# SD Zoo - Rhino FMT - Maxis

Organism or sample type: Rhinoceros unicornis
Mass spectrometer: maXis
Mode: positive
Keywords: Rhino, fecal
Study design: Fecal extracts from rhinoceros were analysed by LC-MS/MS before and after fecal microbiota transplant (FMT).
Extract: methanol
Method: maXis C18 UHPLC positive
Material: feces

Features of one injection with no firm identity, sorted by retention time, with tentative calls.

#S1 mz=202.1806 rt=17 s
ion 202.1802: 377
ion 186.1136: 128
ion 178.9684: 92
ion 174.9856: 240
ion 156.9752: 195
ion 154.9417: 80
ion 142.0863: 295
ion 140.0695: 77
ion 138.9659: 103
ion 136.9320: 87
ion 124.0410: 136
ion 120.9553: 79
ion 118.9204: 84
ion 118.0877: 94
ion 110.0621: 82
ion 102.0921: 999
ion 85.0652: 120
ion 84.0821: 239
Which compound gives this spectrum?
Likely formula C11H23NO2 ([M+H]+, ion C11H24NO2+).

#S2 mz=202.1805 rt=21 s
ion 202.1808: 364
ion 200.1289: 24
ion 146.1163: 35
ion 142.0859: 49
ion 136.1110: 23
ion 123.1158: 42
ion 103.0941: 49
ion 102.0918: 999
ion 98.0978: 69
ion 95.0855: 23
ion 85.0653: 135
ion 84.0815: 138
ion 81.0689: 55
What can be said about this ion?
Composition C11H24NO2+; not identified further. A better scan would help confirm this.
Ranked candidates for C11H23NO2 [M+H]+: 4-Hydroxy-1-(2-hydroxyethyl)-2,2,6,6-tetramethylpiperidine, CC1(C)CC(O)CC(C)(C)N1CCO (0.32); 1-(1-hydroxyethyl)-2,2,6,6-tetramethylpiperidin-4-ol, CC(O)N1C(C)(C)CC(O)CC1(C)C (0.03); other (0.65)
Annotated peaks: 202.1808 C11H24NO2+ precursor; 102.0918 C5H12NO+ loss of C6H12O; 85.0653 C5H9O+ loss of C6H15NO; 84.0815 C5H10N+ loss of C6H14O2

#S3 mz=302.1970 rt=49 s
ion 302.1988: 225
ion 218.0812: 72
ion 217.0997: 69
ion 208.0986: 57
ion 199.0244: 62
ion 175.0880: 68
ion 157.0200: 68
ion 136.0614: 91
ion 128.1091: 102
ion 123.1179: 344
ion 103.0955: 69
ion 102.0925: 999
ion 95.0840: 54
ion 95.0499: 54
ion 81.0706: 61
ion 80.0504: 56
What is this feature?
[M+H]+ of C15H27NO5; best candidate, uncertain: CC1(C)CC(OC(=O)CCC(=O)O)CC(C)(C)N1CCO.
Ranked candidates for C15H27NO5 [M+H]+: CC1(C)CC(OC(=O)CCC(=O)O)CC(C)(C)N1CCO (0.62); CC1(C)CC(O)CC(C)(C)N1CCOC(=O)CCC(=O)O (0.05); CCON1C(C)(C)CC(OC(=O)CCC(=O)O)CC1(C)C (0.04); CC(O)N1C(C)(C)CC(OC(=O)CCC(=O)O)CC1(C)C (0.03); other (0.26)
Annotated peaks: 302.1988 C15H28NO5+ precursor; 136.0614 C4H10NO4+ loss of C11H18O; 123.1179 C9H15+ loss of C6H13NO5; 102.0925 C5H12NO+; 95.0499 C6H7O+; 81.0706 C6H9+; 80.0504 C5H6N+

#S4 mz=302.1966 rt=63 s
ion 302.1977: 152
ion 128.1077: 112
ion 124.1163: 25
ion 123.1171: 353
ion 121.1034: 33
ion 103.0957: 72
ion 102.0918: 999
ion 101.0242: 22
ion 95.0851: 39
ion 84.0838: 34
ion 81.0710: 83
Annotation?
[M+H]+ of C15H27NO5; best candidate, uncertain: CC1(C)CC(OC(=O)CCC(=O)O)CC(C)(C)N1CCO.
Ranked candidates for C15H27NO5 [M+H]+: CC1(C)CC(OC(=O)CCC(=O)O)CC(C)(C)N1CCO (0.65); CC1(C)CC(O)CC(C)(C)N1CCOC(=O)CCC(=O)O (0.05); CCON1C(C)(C)CC(OC(=O)CCC(=O)O)CC1(C)C (0.04); CC(O)N1C(C)(C)CC(OC(=O)CCC(=O)O)CC1(C)C (0.03); other (0.23)
Annotated peaks: 302.1977 C15H28NO5+ precursor; 128.1077 C7H14NO+ loss of C8H14O4; 123.1171 C9H15+ loss of C6H13NO5; 102.0918 C5H12NO+; 81.0710 C6H9+

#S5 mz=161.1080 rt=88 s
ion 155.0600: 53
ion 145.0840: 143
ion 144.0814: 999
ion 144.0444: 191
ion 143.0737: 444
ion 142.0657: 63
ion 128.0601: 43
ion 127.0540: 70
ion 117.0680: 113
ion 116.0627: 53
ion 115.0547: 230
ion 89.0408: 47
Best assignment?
Likely Tryptamine, NCCc1c[nH]c2ccccc12 (C10H12N2, [M+H]+). Likely class: Indoles and derivatives.
Ranked candidates for C10H12N2 [M+H]+: Tryptamine, NCCc1c[nH]c2ccccc12 (0.82); other (0.18)
Annotated peaks: 144.0814 C10H10N+ loss of NH3; 143.0737 C10H9N+•; 115.0547 C9H7+ loss of CH6N2

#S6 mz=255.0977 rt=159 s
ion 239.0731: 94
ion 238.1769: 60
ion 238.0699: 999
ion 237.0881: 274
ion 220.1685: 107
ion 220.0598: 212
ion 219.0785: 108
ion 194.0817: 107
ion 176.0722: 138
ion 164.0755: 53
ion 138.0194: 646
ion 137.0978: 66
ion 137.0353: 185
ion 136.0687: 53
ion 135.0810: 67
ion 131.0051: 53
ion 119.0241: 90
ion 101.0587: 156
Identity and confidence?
Losses from the precursor: H2O to 237.0881, H2O + NH3 to 220.0598. No formula scored well. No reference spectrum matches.

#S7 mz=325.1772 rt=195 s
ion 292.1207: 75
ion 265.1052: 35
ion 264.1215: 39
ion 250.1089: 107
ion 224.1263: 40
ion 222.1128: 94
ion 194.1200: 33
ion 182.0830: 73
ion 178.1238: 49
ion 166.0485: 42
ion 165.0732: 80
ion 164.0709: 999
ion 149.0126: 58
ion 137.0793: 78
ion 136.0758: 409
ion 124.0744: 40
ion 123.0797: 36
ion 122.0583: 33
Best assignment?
Tentative composition C16H25N2O5+. A better scan would help confirm this.
Annotated peaks: 250.1089 C13H16NO4+ loss of C3H9NO; 222.1128 C12H16NO3+ loss of C4H9NO2; 178.1238 C11H16NO+ loss of C5H9NO4; 164.0709 C9H10NO2+ loss of C7H15NO3; 136.0758 C8H10NO+ loss of C8H15NO4

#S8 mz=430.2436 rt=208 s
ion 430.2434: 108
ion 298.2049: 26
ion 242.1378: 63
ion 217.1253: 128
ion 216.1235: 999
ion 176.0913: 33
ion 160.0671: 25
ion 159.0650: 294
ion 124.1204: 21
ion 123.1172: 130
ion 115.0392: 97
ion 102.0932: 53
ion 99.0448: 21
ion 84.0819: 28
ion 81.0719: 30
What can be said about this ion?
Likely COC(=O)CCC(=O)OCCN1C(C)(C)CC(OC(=O)CCC(=O)OC)CC1(C)C (C21H35NO8, [M+H]+). Likely class: Carboxylic acids and derivatives.
Ranked candidates for C21H35NO8 [M+H]+: COC(=O)CCC(=O)OCCN1C(C)(C)CC(OC(=O)CCC(=O)OC)CC1(C)C (0.78); other (0.22)
Annotated peaks: 430.2434 C21H36NO8+ precursor; 242.1378 C12H20NO4+ loss of C9H16O4; 216.1235 C10H18NO4+; 159.0650 C7H11O4+ (*CCOC(=O)CCC(=O)OC); 123.1172 C9H15+; 115.0392 C5H7O3+ (*C(=O)CCC(=O)OC)

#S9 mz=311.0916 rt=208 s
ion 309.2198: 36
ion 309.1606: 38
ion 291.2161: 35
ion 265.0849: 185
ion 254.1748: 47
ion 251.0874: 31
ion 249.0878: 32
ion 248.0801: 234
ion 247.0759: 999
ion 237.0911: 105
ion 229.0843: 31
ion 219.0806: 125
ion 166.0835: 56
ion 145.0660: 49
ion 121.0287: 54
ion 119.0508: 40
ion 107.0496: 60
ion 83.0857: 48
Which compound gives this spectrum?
Likely formula C18H14O5 ([M+H]+, ion C18H15O5+).
Annotated peaks: 265.0849 C17H13O3+ loss of CH2O2; 247.0759 C17H11O2+ loss of CH2O2 + H2O; 237.0911 C16H13O2+ loss of C2H2O3; 219.0806 C16H11O+ loss of C2H4O4; 145.0660 C10H9O+ loss of C8H6O4; 121.0287 C7H5O2+ loss of C11H10O3; 107.0496 C7H7O+

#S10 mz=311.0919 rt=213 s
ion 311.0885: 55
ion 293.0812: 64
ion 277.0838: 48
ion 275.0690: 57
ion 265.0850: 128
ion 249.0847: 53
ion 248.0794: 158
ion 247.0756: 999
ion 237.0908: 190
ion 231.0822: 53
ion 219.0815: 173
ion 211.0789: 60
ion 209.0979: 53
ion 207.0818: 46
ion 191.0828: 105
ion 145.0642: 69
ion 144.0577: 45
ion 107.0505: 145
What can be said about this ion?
Likely formula C18H14O5 ([M+H]+, ion C18H15O5+).
Annotated peaks: 311.0885 C18H15O5+ precursor; 293.0812 C18H13O4+ loss of H2O; 265.0850 C17H13O3+ loss of CH2O2; 247.0756 C17H11O2+ loss of CH2O2 + H2O; 237.0908 C16H13O2+ loss of C2H2O3; 231.0822 C17H11O+ loss of CH4O4; 219.0815 C16H11O+ loss of C2H4O4; 209.0979 C15H13O+ loss of C3H2O4; 207.0818 C15H11O+ loss of C3H4O4; 145.0642 C10H9O+ loss of C8H6O4

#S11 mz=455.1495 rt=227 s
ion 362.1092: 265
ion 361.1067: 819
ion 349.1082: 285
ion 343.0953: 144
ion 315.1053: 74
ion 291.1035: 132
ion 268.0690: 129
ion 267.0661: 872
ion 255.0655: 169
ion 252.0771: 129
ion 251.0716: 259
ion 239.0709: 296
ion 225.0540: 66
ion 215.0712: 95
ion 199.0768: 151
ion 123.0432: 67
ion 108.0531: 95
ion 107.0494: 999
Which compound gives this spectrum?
Likely formula C28H22O6 ([M+H]+, ion C28H23O6+).
Ranked candidates for C28H22O6 [M+H]+: Ampelopsin F, Oc1ccc(C2c3c(O)cc(O)cc3C3c4c(O)cc(O)cc4C2C3c2ccc(O)cc2)cc1 (0.12); Oc1ccc(CC2=C(c3cc(O)cc(O)c3)C(c3ccc(O)cc3)c3c(O)cc(O)cc32)cc1 (0.07); Pallidol, Oc1ccc(C2c3c(O)cc(O)cc3C3C(c4ccc(O)cc4)c4c(O)cc(O)cc4C23)cc1 (0.04); Ampelopsin D, Oc1ccc(C=C2c3cc(O)cc(O)c3C(c3cc(O)cc(O)c3)C2c2ccc(O)cc2)cc1 (0.03); other (0.74)
Annotated peaks: 361.1067 C22H17O5+ loss of C6H6O; 349.1082 C21H17O5+ loss of C7H6O; 343.0953 C22H15O4+ loss of C6H8O2; 291.1035 C19H15O3+ loss of C9H8O3; 267.0661 C16H11O4+ loss of C12H12O2; 255.0655 C15H11O4+; 251.0716 C16H11O3+; 239.0709 C15H11O3+; 225.0540 C14H9O3+; 215.0712 C13H11O3+; 199.0768 C13H11O2+; 107.0494 C7H7O+

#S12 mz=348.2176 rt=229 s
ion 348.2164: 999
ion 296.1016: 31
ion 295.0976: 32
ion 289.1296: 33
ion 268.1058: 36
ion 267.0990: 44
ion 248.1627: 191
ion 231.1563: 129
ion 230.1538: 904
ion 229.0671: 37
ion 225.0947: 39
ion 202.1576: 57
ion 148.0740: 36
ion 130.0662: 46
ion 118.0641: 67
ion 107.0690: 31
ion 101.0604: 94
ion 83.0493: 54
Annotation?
Composition C20H30NO4+; not identified further. A better scan would help confirm this.
Annotated peaks: 348.2164 C20H30NO4+ precursor; 230.1538 C15H20NO+ loss of C5H10O3; 130.0662 C9H8N+; 101.0604 C5H9O2+; 83.0493 C5H7O+

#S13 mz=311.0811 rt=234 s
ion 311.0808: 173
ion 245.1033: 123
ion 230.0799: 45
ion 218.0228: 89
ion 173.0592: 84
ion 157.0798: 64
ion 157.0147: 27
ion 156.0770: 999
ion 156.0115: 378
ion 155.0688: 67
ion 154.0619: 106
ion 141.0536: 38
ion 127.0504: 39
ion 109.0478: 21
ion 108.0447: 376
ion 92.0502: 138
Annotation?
Likely Sulfadimethoxine, COc1cc(NS(=O)(=O)c2ccc(N)cc2)nc(OC)n1 (C12H14N4O4S, [M+H]+). Likely class: Benzene and substituted derivatives.
Ranked candidates for C12H14N4O4S [M+H]+: Sulfadimethoxine, COc1cc(NS(=O)(=O)c2ccc(N)cc2)nc(OC)n1 (0.79); sulphamoprine, COc1cc(OC)nc(NS(=O)(=O)c2ccc(N)cc2)n1 (0.09); Sulfadoxine, COc1ncnc(NS(=O)(=O)c2ccc(N)cc2)c1OC (0.05); other (0.07)
Annotated peaks: 311.0808 C12H15N4O4S+ precursor; 245.1033 C12H13N4O2+ loss of H2O2S; 218.0228 C6H8N3O4S+ (*S(=O)(=O)Nc1cc(OC)nc(OC)n1); 156.0770 C6H10N3O2+ (*Nc1cc(OC)nc(OC)n1); 156.0115 C6H6NO2S+ (*S(=O)(=O)c1ccc(N)cc1); 154.0619 C6H8N3O2+ (*Nc1cc(OC)nc(OC)n1); 108.0447 C6H6NO+; 92.0502 C6H6N+ (*c1ccc(N)cc1)

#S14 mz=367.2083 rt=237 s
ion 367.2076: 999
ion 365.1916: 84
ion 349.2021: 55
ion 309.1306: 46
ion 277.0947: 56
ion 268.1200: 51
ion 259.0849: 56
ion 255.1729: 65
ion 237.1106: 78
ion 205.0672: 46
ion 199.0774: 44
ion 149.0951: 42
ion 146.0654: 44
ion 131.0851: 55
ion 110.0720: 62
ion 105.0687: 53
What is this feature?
Tentative composition C18H32NaO6+. A better scan would help confirm this.

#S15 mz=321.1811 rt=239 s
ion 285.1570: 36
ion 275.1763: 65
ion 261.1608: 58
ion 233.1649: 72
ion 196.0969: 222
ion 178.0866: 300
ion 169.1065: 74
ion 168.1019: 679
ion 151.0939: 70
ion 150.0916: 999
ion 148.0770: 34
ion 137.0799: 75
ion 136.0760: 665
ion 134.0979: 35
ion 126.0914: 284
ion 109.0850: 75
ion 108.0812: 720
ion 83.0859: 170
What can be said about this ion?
Likely formula C17H24N2O4 ([M+H]+, ion C17H25N2O4+).
Annotated peaks: 275.1763 C16H23N2O2+ loss of CH2O2; 261.1608 C15H21N2O2+ loss of C2H4O2; 233.1649 C14H21N2O+ loss of C3H4O3; 196.0969 C10H14NO3+ loss of C7H11NO; 178.0866 C10H12NO2+ loss of C7H13NO2; 168.1019 C9H14NO2+ loss of C8H11NO2; 150.0916 C9H12NO+ loss of C8H13NO3; 136.0760 C8H10NO+ loss of C9H15NO3; 126.0914 C7H12NO+ loss of C10H13NO3; 108.0812 C7H10N+; 83.0859 C6H11+

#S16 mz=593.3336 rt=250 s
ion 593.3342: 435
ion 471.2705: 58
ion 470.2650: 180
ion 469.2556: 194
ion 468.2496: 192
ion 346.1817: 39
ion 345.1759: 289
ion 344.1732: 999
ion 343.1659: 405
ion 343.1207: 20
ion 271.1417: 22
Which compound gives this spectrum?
Likely formula C33H44N4O6 ([M+H]+, ion C33H45N4O6+). Likely class: Tetrapyrroles and derivatives.
Ranked candidates for C33H44N4O6 [M+H]+: CCC1=C(C)C(Cc2[nH]c(C=C3N=C(CC4NC(=O)C(C)C4CC)C(C)=C3CCC(=O)O)c(CCC(=O)O)c2C)NC1=O (in silico) (0.16); other (0.84)
Annotated peaks: 593.3342 C33H45N4O6+ precursor; 470.2650 C26H36N3O5+ loss of C7H9NO; 469.2556 C26H35N3O5+•; 468.2496 C26H34N3O5+ loss of C7H11NO; 344.1732 C19H24N2O4+•; 343.1659 C19H23N2O4+

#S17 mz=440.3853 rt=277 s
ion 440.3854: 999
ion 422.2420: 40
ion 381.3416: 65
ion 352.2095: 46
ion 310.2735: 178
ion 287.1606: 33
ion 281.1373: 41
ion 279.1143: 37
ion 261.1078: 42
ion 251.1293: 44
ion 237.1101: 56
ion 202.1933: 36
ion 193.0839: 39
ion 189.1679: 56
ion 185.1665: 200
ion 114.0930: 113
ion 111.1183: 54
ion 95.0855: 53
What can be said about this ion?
Low-mass fragments fit 95.0855 C7H11+. No formula scored well. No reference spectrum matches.

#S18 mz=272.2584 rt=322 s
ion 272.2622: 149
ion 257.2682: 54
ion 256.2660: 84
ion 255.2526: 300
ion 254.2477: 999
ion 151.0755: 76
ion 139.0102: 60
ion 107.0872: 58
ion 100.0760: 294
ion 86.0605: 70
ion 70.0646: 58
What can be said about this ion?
Likely formula C16H33NO2 ([M+H]+, ion C16H34NO2+).
Ranked candidates for C16H33NO2 [M+H]+: CCCCCCCCCCCCN1CCOC(O)C1 (in silico) (0.11); other (0.89)
Annotated peaks: 272.2622 C16H34NO2+ precursor; 254.2477 C16H32NO+ loss of H2O; 100.0760 C5H10NO+ loss of C11H24O; 86.0605 C4H8NO+ loss of C12H26O; 70.0646 C4H8N+

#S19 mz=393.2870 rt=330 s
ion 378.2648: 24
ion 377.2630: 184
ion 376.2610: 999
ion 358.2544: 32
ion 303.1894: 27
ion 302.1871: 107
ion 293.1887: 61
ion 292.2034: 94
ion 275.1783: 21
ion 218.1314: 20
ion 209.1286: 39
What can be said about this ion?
[M+NH4]+ of C21H33N3O3; best candidate, uncertain: CC(C)(C)C(=O)Nc1cc(NC(=O)C(C)(C)C)cc(NC(=O)C(C)(C)C)c1.
Ranked candidates for C21H33N3O3 [M+NH4]+: CC(C)(C)C(=O)Nc1cc(NC(=O)C(C)(C)C)cc(NC(=O)C(C)(C)C)c1 (0.67); N-[3,5-bis(2-methylbutanoylamino)phenyl]-2-methylbutanamide, CCC(C)C(=O)Nc1cc(NC(=O)C(C)CC)cc(NC(=O)C(C)CC)c1 (0.05); other (0.28)
Annotated peaks: 376.2610 C21H34N3O3+ loss of NH3; 302.1871 C19H26O3+•; 292.2034 C16H26N3O2+ loss of C5H11NO

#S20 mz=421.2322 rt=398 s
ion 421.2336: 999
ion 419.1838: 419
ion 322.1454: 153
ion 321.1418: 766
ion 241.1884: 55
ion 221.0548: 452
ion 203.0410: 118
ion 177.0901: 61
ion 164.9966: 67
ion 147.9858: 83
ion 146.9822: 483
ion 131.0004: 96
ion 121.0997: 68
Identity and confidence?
Composition C18H39NaO7P+; not identified further. A better scan would help confirm this.

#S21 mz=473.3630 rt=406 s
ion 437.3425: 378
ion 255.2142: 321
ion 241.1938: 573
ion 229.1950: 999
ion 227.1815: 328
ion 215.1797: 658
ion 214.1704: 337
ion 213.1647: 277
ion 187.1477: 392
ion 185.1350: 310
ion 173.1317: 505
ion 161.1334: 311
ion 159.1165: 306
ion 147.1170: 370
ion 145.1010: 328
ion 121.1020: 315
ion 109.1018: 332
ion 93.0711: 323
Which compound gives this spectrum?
Likely formula C30H48O4 ([M+H]+, ion C30H49O4+).
Annotated peaks: 437.3425 C30H45O2+ loss of 2 H2O; 229.1950 C17H25+; 215.1797 C16H23+; 213.1647 C16H21+; 187.1477 C14H19+; 161.1334 C12H17+; 159.1165 C12H15+; 147.1170 C11H15+; 145.1010 C11H13+; 121.1020 C9H13+; 109.1018 C8H13+; 93.0711 C7H9+

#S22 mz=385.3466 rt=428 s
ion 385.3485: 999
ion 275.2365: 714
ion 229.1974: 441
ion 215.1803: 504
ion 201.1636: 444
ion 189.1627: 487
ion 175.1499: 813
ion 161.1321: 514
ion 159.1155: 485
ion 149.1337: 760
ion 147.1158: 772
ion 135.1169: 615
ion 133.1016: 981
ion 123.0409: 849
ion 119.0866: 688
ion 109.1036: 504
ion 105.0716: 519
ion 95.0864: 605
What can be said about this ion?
Composition C27H45O+; not identified further.

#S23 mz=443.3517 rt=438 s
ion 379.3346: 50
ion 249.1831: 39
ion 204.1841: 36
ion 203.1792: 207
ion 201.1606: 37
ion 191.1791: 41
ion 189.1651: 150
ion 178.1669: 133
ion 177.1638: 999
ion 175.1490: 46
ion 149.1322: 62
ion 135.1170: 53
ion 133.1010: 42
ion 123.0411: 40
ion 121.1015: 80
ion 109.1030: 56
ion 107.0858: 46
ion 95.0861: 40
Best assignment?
Likely formula C29H46O3 ([M+H]+, ion C29H47O3+). Likely class: Prenol lipids.
Annotated peaks: 379.3346 C28H43+ loss of CH2O2 + H2O; 203.1792 C15H23+; 191.1791 C14H23+; 189.1651 C14H21+; 177.1638 C13H21+; 175.1490 C13H19+; 149.1322 C11H17+; 135.1170 C10H15+; 133.1010 C10H13+; 121.1015 C9H13+; 107.0858 C8H11+; 95.0861 C7H11+

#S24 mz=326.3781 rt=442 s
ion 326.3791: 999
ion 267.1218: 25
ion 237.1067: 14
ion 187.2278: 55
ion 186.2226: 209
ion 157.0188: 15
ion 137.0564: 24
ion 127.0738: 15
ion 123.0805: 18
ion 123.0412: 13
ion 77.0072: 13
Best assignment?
Tentatively Didecyl-dimethylammonium, CCCCCCCCCC[N+](C)(C)CCCCCCCCCC or a related isomer (C22H48N, [M]+). Likely class: Organonitrogen compounds. A better scan would help confirm this.
Ranked candidates for C22H48N [M]+: Didecyl-dimethylammonium, CCCCCCCCCC[N+](C)(C)CCCCCCCCCC (0.53); other (0.47)
Annotated peaks: 326.3791 C22H48N+ precursor; 186.2226 C12H28N+ loss of C10H20

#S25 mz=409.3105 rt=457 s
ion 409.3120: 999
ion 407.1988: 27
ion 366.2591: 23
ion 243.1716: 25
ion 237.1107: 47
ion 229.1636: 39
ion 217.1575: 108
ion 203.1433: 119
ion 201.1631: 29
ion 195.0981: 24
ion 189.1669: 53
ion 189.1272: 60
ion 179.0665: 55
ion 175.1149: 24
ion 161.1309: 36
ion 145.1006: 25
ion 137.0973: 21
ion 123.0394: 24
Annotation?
Tentative composition C28H41O2+.
